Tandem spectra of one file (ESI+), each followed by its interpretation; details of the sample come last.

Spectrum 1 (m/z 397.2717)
[379.3143,100]
[98.9843,56] = H4O4P+
[75.0444,53] = C3H7O2+
[85.1014,29] = C6H13+
[285.2429,14] = C17H33O3+ loss of C2H9O3P
[97.1013,9] = C7H13+
[83.0858,7] = C6H11+
[173.0214,5] = C3H10O6P+
[111.1170,5] = C8H15+
[313.6796,5]
Assignment: Composition C19H42O6P+; not identified further. Likely class: Glycerophospholipids. Retention time: 566 s.

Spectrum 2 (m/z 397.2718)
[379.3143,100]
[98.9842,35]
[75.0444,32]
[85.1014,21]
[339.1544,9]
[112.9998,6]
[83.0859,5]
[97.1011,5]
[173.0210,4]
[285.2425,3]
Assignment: Composition C19H42O6P+; not identified further. Retention time: 587 s.

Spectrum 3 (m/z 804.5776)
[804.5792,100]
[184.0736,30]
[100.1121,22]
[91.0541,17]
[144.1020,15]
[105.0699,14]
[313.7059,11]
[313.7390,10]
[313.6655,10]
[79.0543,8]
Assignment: By mass alone: 144.1020 C7H14NO2+, 105.0699 C8H9+, 100.1121 C6H14N+, 91.0541 C7H7+, 79.0543 C6H7+. Often a marker: 91.0541 (benzyl or tropylium); isomers are possible. Formula: undetermined. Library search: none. Retention time: 638 s.

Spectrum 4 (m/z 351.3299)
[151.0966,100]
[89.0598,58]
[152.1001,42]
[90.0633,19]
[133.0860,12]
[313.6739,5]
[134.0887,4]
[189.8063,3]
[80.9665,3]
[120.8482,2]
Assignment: By mass alone: 151.0966 C6H15O4+, 133.0860 C6H13O3+, 89.0598 C4H9O2+. Often a marker: 89.0598 (polyethylene glycol unit); isomers are possible. Formula: undetermined. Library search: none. Retention time: 659 s.

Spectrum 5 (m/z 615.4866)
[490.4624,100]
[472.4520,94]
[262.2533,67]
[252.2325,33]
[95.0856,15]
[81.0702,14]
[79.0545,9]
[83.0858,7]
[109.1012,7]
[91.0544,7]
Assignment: By mass alone: 109.1012 C8H13+, 95.0856 C7H11+, 91.0544 C7H7+, 83.0858 C6H11+, 81.0702 C6H9+, 79.0545 C6H7+. Formula candidates: C34H68N2O5P+ 0.31. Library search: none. Retention time: 783 s.

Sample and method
Instrument: Q Exactive
Run type: blank
Method: Q Exactive
Study: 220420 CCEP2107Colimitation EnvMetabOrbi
Keywords: Ocean
